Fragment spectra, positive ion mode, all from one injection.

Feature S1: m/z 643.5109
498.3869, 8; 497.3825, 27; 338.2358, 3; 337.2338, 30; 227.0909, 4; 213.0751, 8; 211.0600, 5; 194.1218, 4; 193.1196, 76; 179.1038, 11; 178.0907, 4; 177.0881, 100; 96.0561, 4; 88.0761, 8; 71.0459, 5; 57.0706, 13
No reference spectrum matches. Formula: undetermined. Small ions: 88.0761 C4H10NO+, 57.0706 C4H9+. Retention time: 4.5 min.

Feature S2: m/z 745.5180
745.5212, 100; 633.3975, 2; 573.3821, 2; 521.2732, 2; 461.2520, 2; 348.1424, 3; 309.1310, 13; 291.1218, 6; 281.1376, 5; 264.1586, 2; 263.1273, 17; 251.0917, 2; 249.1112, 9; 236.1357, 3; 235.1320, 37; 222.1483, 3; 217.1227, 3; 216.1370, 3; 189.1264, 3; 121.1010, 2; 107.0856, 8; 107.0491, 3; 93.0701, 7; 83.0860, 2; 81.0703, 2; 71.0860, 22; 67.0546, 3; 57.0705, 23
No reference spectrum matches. Formula: undetermined. Small ions: 121.1010 C9H13+, 107.0856 C8H11+, 93.0701 C7H9+, 83.0860 C6H11+, 81.0703 C6H9+, 71.0860 C5H11+, 67.0546 C5H7+, 57.0705 C4H9+. Retention time: 4.5 min.

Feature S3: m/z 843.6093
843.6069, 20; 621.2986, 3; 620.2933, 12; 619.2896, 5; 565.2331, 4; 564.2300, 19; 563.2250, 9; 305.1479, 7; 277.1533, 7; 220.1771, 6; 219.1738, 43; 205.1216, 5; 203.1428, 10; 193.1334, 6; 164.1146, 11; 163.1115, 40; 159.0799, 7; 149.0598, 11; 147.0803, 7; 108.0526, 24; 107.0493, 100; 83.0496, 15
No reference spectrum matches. Formula: undetermined. Small ions: 107.0493 C7H7O+, 83.0496 C5H7O+. Retention time: 4.5 min.

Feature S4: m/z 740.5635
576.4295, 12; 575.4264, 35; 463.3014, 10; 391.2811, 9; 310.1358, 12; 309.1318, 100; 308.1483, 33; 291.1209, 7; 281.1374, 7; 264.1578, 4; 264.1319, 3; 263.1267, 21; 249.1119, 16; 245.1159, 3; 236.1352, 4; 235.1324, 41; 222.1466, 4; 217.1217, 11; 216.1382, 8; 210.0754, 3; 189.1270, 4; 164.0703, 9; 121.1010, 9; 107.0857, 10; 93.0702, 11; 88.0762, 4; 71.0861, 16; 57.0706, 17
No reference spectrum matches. Formula: undetermined. Small ions: 121.1010 C9H13+, 107.0857 C8H11+, 93.0702 C7H9+, 71.0861 C5H11+, 57.0706 C4H9+. Retention time: 4.5 min.

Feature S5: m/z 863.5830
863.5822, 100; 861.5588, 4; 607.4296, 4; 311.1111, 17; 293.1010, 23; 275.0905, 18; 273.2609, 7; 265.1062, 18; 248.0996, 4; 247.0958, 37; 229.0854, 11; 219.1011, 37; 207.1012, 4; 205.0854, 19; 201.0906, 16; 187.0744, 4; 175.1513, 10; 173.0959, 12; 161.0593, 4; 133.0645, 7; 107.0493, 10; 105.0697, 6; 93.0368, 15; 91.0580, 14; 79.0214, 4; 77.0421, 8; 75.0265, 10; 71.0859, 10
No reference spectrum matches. Formula: undetermined. Small ions: 107.0493 C7H7O+, 105.0697 C8H9+, 71.0859 C5H11+. Retention time: 4.5 min.

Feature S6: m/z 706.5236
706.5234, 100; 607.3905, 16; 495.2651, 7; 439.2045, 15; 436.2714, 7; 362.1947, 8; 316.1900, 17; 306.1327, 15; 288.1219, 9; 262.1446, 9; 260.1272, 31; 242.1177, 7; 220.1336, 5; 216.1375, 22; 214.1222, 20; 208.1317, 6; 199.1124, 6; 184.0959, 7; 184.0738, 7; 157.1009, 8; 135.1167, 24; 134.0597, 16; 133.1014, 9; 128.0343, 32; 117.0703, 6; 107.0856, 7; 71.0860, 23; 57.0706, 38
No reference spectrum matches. Formula: undetermined. Small ions: 157.1009 C12H13+, 135.1167 C10H15+, 133.1014 C10H13+, 128.0343 C5H6NO3+, 117.0703 C9H9+, 107.0856 C8H11+, 71.0860 C5H11+, 57.0706 C4H9+. Retention time: 4.6 min.

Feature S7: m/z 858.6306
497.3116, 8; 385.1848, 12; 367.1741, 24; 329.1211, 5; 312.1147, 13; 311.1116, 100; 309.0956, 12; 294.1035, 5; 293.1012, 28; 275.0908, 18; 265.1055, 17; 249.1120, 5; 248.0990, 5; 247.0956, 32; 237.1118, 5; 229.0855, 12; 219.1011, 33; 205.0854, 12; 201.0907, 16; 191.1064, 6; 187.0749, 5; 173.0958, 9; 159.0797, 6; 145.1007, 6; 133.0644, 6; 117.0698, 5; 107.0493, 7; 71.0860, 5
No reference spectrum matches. Formula: undetermined. Small ions: 145.1007 C11H13+, 107.0493 C7H7O+. Retention time: 4.6 min.

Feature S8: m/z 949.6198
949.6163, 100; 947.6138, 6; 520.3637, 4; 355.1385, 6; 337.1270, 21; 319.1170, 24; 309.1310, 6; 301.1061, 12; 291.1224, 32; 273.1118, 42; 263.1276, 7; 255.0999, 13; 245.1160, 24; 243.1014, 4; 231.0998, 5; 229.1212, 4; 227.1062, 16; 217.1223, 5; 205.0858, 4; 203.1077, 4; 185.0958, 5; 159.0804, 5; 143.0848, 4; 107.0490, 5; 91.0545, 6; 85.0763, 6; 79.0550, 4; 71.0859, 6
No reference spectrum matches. Formula: undetermined. Small ions: 143.0848 C11H11+, 91.0545 C7H7+, 85.0763 C4H9N2+, 79.0550 C6H7+, 71.0859 C5H11+. Retention time: 4.6 min.

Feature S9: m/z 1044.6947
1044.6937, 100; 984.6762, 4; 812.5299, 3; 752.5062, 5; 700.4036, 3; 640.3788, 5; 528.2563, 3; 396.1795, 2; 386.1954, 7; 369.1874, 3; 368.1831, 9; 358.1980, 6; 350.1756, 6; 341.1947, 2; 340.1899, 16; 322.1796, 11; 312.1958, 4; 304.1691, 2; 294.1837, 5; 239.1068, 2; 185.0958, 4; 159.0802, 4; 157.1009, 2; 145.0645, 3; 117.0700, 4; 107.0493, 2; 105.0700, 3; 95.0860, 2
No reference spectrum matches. Formula: undetermined. Losses from the precursor: C2H4O2 to 984.6762. Small ions: 157.1009 C12H13+, 117.0700 C9H9+, 107.0493 C7H7O+, 105.0700 C8H9+, 95.0860 C7H11+. Retention time: 4.6 min.

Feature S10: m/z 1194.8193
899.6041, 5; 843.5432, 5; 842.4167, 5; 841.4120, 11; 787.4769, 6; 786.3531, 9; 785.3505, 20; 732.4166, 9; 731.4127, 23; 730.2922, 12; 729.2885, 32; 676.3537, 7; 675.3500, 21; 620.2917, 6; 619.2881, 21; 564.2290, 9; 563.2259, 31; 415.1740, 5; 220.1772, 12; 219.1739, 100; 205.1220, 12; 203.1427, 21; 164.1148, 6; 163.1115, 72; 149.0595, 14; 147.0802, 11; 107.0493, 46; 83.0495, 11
Likely Antioxidant 1010, CC(C)(C)c1cc(CCC(=O)OCC(COC(=O)CCc2cc(C(C)(C)C)c(O)c(C(C)(C)C)c2)(COC(=O)CCc2cc(C(C)(C)C)c(O)c(C(C)(C)C)c2)COC(=O)CCc2cc(C(C)(C)C)c(O)c(C(C)(C)C)c2)cc(C(C)(C)C)c1O (C73H108O12, [M+NH4]+). Another ion of the same compound would help confirm this. Estimated probability 0.89. Retention time: 4.6 min.
Peaks:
- m/z 83.0495 C5H7O+
- m/z 107.0493 C7H7O+ hydroxybenzyl
- m/z 147.0802 C10H11O+
- m/z 149.0595 C9H9O2+
- m/z 163.1115 C11H15O+
- m/z 203.1427 C14H19O+
- m/z 205.1220 C13H17O2+
- m/z 219.1739 C15H23O+ (*Cc1cc(C(C)(C)C)c(O)c(C(C)(C)C)c1)
- m/z 415.1740 C23H27O7+
- m/z 675.3500 C40H51O9+
- m/z 729.2885 C41H45O12+
- m/z 731.4127 C44H59O9+
- m/z 785.3505 C45H53O12+
- m/z 787.4769 C48H67O9+
- m/z 841.4120 C49H61O12+
- m/z 843.5432 C52H75O9+
- m/z 899.6041 C56H83O9+

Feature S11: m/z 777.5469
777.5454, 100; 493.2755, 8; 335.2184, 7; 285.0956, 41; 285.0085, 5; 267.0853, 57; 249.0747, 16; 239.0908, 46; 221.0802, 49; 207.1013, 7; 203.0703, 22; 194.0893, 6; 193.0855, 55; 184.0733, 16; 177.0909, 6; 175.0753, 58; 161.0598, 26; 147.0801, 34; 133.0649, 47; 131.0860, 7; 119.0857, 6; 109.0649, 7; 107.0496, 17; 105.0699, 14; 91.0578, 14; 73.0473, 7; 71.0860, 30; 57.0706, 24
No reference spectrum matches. Formula: undetermined. Small ions: 131.0860 C10H11+, 119.0857 C9H11+, 109.0649 C7H9O+, 107.0496 C7H7O+, 105.0699 C8H9+, 71.0860 C5H11+, 57.0706 C4H9+. Retention time: 4.6 min.

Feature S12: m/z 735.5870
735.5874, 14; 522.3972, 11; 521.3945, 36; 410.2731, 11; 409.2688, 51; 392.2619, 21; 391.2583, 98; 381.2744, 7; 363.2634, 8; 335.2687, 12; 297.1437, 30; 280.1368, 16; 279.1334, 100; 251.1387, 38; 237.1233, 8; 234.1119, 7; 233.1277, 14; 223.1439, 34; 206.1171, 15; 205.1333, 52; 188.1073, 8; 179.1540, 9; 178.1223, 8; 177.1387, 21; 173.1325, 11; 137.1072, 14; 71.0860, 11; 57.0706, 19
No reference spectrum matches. Formula: undetermined. Small ions: 173.1325 C13H17+, 137.1072 C8H13N2+, 71.0860 C5H11+, 57.0706 C4H9+. Retention time: 4.6 min.

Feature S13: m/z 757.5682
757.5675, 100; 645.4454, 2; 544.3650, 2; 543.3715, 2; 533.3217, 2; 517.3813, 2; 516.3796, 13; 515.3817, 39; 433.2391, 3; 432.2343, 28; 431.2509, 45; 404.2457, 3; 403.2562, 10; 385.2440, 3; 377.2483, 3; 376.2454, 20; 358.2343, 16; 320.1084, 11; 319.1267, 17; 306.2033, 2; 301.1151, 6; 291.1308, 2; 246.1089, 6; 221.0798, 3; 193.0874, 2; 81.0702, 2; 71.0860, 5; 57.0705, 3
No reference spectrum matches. Tentative formulas, best first: C40H77N4O9+ (95% of fragment height). Small ions: 71.0860 C5H11+, 57.0705 C4H9+. Retention time: 4.6 min.

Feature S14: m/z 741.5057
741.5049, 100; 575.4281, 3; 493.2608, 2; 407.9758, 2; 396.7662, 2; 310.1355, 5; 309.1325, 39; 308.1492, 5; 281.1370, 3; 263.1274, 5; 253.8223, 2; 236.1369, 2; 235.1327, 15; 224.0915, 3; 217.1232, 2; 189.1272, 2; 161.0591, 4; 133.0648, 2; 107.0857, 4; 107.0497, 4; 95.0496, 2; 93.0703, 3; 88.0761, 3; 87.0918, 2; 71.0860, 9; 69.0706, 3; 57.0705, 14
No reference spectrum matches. Formula: undetermined. Small ions: 107.0857 C8H11+, 107.0497 C7H7O+, 95.0496 C6H7O+, 93.0703 C7H9+, 88.0761 C4H10NO+, 87.0918 C4H11N2+, 71.0860 C5H11+, 69.0706 C5H9+, 57.0705 C4H9+. Retention time: 4.6 min.

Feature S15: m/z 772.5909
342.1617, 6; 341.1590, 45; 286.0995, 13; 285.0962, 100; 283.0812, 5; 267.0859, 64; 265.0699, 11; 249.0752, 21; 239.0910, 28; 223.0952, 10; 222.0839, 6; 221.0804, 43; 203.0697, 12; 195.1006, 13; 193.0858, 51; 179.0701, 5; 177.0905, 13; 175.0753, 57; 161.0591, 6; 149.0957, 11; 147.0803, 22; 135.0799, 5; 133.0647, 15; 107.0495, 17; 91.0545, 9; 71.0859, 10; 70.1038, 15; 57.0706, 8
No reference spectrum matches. Formula: undetermined. Small ions: 107.0495 C7H7O+, 91.0545 C7H7+, 71.0859 C5H11+, 57.0706 C4H9+. Retention time: 4.6 min.

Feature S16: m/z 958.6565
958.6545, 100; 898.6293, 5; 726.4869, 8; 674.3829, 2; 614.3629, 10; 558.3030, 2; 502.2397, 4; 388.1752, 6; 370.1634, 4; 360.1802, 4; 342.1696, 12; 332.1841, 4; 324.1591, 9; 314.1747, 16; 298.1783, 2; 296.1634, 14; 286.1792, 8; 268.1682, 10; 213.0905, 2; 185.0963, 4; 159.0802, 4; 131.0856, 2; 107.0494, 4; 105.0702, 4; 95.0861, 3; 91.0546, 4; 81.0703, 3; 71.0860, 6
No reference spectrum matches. Formula: undetermined. Small ions: 131.0856 C10H11+, 107.0494 C7H7O+, 105.0702 C8H9+, 95.0861 C7H11+, 91.0546 C7H7+, 81.0703 C6H9+, 71.0860 C5H11+. Retention time: 4.6 min.

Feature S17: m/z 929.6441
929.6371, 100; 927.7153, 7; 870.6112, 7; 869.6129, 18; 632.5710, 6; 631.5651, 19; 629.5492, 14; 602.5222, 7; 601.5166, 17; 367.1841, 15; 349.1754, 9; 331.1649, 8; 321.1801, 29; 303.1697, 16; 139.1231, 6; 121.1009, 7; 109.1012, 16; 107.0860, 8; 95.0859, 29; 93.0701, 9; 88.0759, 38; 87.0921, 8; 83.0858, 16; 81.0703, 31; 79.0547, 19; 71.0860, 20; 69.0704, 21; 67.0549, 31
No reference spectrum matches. Formula: undetermined. Small ions: 139.1231 C8H15N2+, 121.1009 C9H13+, 109.1012 C8H13+, 107.0860 C8H11+, 95.0859 C7H11+, 93.0701 C7H9+, 88.0759 C4H10NO+, 87.0921 C4H11N2+, 83.0858 C6H11+, 81.0703 C6H9+, 79.0547 C6H7+, 71.0860 C5H11+, 69.0704 C5H9+, 67.0549 C5H7+. Retention time: 4.6 min.

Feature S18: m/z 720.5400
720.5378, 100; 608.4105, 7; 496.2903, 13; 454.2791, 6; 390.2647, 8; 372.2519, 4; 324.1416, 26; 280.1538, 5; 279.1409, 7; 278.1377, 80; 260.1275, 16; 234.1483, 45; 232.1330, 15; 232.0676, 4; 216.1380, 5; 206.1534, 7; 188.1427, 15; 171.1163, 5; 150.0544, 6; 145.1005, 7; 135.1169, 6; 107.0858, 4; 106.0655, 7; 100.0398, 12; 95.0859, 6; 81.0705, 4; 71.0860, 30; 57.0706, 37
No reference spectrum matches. Formula: undetermined. Small ions: 171.1163 C13H15+, 145.1005 C11H13+, 135.1169 C10H15+, 107.0858 C8H11+, 106.0655 C7H8N+, 100.0398 C4H6NO2+, 95.0859 C7H11+, 81.0705 C6H9+, 71.0860 C5H11+, 57.0706 C4H9+. Retention time: 4.6 min.

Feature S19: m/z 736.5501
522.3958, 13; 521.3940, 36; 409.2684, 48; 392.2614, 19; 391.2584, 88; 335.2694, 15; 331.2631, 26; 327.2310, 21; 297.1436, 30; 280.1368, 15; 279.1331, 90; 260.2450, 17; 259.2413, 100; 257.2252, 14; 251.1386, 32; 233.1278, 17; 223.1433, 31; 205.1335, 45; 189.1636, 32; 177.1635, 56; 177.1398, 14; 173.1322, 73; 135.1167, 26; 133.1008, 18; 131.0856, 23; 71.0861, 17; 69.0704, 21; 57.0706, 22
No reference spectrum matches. Formula: undetermined. Small ions: 173.1322 C13H17+, 135.1167 C10H15+, 133.1008 C10H13+, 131.0856 C10H11+, 71.0861 C5H11+, 69.0704 C5H9+, 57.0706 C4H9+. Retention time: 4.7 min.

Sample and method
Instrument: Q Exactive Plus
Study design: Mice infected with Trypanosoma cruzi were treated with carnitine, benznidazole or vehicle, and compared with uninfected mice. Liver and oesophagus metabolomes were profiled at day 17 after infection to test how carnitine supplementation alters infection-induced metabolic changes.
Sample metadata: run type: blank; method: C8 column, positive mode, Q Exactive Plus
Study: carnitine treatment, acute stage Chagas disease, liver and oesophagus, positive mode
